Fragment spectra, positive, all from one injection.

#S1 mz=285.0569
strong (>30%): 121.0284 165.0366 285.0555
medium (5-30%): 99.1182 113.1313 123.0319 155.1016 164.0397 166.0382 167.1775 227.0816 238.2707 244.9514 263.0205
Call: No formula scored well. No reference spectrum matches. RT = 240 s

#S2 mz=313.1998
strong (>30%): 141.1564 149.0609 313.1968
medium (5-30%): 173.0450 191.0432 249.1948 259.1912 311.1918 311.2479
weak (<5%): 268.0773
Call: Tentative composition C15H30NaO5+. This ion alone may not settle the call. RT = 253 s

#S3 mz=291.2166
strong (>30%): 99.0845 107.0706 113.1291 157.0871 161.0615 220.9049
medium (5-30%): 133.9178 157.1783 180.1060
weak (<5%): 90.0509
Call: Tentative composition C15H31O5+. A better scan would help confirm this. Some main peaks are unassigned, so the spectrum may be mixed. RT = 254 s

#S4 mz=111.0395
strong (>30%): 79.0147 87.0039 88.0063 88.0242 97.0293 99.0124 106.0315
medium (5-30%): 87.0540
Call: No formula scored well. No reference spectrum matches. RT = 255 s

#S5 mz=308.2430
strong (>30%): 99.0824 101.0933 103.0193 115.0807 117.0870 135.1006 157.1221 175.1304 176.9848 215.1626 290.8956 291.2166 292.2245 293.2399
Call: Ion formula C15H34NO5+; adduct and structure open. A better scan would help confirm this. RT = 255 s

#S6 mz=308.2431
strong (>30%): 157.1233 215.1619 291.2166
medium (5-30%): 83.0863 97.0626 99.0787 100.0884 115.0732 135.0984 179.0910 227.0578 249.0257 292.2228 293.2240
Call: Ion formula C15H34NO5+; adduct and structure open. A better scan would help confirm this. RT = 257 s

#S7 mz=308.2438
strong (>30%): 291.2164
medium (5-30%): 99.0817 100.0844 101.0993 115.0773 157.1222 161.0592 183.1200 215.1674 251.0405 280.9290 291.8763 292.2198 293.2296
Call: Likely formula C15H30O5 ([M+NH4]+, ion C15H34NO5+). A better scan would help confirm this. RT = 259 s.
Peak assignments: 291.2164: C15H31O5+ (NH3 lost); 157.1222: C9H17O2+; 99.0817: C6H11O+
Ranked candidates for C15H30O5 [M+NH4]+: C=CCOCC(C)OCC(C)OCC(C)OCC(C)O, p=13%; none of these, p=87%

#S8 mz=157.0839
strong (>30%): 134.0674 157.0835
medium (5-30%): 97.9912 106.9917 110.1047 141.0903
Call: Tentative composition C6H14NaO3+. This ion alone may not settle the call. RT = 259 s

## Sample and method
Organism listed for the study: Homo sapiens
Acquired on: maXis
Preparation in this study: Products extracted in 50:50 ethanol/water, dried, resuspended with internal standards (fluconazole, amitriptyline); UPLC C18 column, maXis Q-TOF, positive ESI, data-dependent MS/MS, m/z 80-2000.
Material: personal beauty product
Method: UPLC-Q-TOF maXis positive mode
Data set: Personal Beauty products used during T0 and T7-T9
